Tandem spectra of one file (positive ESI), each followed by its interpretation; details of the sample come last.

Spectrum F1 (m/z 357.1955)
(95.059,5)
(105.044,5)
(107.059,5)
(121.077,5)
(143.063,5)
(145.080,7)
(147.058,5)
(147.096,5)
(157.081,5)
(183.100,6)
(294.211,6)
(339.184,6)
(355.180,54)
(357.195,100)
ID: Losses from the precursor: H2O to 339.184. Fragments with one fitting formula: 105.044 C6H5N2+. RT = 243 s

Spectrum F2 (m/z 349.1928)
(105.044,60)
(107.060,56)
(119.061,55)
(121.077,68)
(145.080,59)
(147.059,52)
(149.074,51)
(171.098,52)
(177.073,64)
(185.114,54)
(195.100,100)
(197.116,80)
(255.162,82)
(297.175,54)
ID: Fragments with one fitting formula: 107.060 C6H7N2+, 105.044 C6H5N2+. RT = 247 s

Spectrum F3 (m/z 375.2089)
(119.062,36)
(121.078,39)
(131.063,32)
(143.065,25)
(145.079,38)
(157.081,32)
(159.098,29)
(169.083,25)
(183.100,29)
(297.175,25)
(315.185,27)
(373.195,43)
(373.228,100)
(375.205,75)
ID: Unknown. RT = 250 s

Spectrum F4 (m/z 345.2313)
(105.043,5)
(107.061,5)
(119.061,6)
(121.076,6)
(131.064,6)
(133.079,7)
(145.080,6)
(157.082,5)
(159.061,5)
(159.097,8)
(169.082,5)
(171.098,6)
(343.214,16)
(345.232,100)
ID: Fragments with one fitting formula: 107.061 C6H7N2+. RT = 253 s

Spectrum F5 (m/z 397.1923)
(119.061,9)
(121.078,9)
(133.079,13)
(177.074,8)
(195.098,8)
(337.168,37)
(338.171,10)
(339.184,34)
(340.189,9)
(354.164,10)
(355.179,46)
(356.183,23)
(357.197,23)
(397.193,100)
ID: Fragments with one fitting formula: 119.061 C7H7N2+. RT = 255 s

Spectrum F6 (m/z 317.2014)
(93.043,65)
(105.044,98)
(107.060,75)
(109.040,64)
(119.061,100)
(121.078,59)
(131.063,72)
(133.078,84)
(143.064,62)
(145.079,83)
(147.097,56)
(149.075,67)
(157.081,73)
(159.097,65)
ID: Fragments with one fitting formula: 109.040 C5H5N2O+, 107.060 C6H7N2+, 105.044 C6H5N2+. RT = 256 s

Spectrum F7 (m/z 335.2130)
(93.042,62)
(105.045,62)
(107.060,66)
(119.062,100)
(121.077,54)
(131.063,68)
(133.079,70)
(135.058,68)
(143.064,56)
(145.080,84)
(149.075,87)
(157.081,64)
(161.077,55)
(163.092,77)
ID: Fragments with one fitting formula: 107.060 C6H7N2+, 105.045 C6H5N2+. RT = 256 s

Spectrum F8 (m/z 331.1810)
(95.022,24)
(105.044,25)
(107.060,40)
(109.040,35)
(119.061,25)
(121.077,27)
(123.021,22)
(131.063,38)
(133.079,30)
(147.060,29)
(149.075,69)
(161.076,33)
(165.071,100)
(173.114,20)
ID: Fragments with one fitting formula: 109.040 C5H5N2O+, 107.060 C6H7N2+. RT = 261 s

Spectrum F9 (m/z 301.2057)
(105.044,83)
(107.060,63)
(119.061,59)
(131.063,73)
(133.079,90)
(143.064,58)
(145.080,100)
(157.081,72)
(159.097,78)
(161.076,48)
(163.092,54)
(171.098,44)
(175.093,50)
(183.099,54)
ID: No annotation. RT = 264 s

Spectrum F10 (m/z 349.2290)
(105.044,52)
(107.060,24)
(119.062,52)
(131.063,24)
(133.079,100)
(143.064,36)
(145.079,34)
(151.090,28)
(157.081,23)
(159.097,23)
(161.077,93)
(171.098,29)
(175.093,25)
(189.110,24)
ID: Fragments with one fitting formula: 107.060 C6H7N2+, 105.044 C6H5N2+. RT = 270 s

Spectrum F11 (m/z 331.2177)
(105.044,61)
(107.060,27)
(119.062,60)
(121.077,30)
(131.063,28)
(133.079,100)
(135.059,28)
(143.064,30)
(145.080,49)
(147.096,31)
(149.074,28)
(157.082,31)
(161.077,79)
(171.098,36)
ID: Fragments with one fitting formula: 105.044 C6H5N2+. RT = 271 s

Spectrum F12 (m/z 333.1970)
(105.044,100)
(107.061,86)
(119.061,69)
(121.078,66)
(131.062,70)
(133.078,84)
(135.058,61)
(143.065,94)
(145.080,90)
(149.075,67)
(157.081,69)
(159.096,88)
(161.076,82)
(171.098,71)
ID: Fragments with one fitting formula: 107.061 C6H7N2+, 105.044 C6H5N2+. RT = 279 s

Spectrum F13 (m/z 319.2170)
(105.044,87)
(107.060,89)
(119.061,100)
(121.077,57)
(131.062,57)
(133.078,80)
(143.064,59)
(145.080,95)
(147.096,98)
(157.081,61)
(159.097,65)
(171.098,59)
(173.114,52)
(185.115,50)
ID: Fragments with one fitting formula: 107.060 C6H7N2+, 105.044 C6H5N2+. RT = 280 s

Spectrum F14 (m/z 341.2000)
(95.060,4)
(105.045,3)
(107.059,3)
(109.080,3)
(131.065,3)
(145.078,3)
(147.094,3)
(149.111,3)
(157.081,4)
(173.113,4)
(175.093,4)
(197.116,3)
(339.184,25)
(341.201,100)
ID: Fragments with one fitting formula: 105.045 C6H5N2+. RT = 280 s

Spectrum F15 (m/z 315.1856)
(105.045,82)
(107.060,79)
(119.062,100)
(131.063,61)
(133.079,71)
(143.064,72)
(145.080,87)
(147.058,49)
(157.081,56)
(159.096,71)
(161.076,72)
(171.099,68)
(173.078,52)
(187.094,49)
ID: Fragments with one fitting formula: 107.060 C6H7N2+, 105.045 C6H5N2+. RT = 281 s

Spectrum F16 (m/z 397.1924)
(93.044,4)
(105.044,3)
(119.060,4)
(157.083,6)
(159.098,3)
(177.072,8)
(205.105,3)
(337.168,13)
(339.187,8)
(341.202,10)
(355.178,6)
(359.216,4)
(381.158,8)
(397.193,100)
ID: Fragments with one fitting formula: 119.060 C7H7N2+, 105.044 C6H5N2+. RT = 282 s

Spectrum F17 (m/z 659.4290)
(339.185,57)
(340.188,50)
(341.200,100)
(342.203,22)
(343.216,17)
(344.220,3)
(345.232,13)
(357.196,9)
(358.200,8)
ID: Ion formula probably C40H60NaO6+. Another ion of the same compound would help confirm this. Some main peaks are unassigned, so the spectrum may be mixed. RT = 285 s

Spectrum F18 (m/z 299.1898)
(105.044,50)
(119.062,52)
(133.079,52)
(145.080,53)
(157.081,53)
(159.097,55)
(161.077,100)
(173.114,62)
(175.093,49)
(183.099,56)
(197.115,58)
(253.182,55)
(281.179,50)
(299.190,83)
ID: Losses from the precursor: H2O to 281.179. RT = 288 s

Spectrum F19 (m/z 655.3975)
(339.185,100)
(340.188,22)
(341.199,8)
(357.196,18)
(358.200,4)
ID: Composition C40H56NaO6+; not identified further. Some main peaks are unassigned, so the spectrum may be mixed. RT = 291 s

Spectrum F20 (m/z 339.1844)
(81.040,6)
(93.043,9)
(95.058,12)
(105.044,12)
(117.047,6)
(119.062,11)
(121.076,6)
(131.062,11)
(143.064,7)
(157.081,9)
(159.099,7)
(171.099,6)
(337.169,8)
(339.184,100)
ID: Unassigned. RT = 292 s

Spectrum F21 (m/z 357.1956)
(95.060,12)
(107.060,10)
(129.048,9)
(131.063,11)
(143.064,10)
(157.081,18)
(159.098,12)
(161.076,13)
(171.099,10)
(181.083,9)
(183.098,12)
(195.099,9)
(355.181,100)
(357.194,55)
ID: Fragments with one fitting formula: 95.060 C5H7N2+. RT = 295 s

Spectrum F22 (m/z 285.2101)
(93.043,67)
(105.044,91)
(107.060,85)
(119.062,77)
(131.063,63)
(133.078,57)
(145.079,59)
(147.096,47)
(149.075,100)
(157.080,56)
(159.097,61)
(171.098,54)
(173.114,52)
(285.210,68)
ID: Unassigned. RT = 296 s

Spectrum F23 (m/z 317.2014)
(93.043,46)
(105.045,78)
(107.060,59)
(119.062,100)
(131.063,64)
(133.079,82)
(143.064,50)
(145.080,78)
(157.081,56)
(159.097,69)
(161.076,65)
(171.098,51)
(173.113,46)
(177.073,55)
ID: Fragments with one fitting formula: 107.060 C6H7N2+, 105.045 C6H5N2+. RT = 298 s

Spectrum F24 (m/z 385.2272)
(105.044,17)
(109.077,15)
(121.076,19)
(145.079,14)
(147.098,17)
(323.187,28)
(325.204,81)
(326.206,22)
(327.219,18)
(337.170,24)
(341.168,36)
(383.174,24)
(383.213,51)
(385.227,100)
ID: Losses from the precursor: C2H4O2 to 325.204. RT = 300 s

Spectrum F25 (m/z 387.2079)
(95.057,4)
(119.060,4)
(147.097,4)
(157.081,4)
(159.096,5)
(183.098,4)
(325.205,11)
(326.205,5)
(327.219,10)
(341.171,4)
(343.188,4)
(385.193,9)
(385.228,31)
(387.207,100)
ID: Fragments with one fitting formula: 119.060 C7H7N2+. RT = 304 s

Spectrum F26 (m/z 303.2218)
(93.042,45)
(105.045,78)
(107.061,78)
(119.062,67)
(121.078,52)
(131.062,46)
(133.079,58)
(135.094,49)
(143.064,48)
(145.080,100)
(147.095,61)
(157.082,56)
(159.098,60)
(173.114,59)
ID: Unassigned. RT = 306 s

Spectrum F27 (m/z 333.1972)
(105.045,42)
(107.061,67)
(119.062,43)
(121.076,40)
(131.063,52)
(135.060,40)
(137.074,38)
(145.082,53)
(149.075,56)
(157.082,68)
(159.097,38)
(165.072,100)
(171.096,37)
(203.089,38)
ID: Fragments with one fitting formula: 107.061 C6H7N2+. RT = 306 s

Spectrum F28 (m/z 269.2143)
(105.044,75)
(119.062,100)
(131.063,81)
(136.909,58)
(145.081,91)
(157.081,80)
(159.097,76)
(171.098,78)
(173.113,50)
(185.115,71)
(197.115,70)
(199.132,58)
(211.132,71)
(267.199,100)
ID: No confident match or formula. RT = 306 s

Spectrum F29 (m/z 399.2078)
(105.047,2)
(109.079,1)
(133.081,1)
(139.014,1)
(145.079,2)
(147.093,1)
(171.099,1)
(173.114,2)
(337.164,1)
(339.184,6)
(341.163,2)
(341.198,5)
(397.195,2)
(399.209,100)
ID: Fragments with one fitting formula: 139.014 C5H3N2O3+. RT = 307 s

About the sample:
Organism or sample type: Sarcophyton glaucum
Instrument: maXis
This injection: material: soft coral, dried; extract: dichloromethane-methanol (1:1); method: C18 reverse phase, ESI positive, maXis; setting: marine, 5-30 m depth
Dataset: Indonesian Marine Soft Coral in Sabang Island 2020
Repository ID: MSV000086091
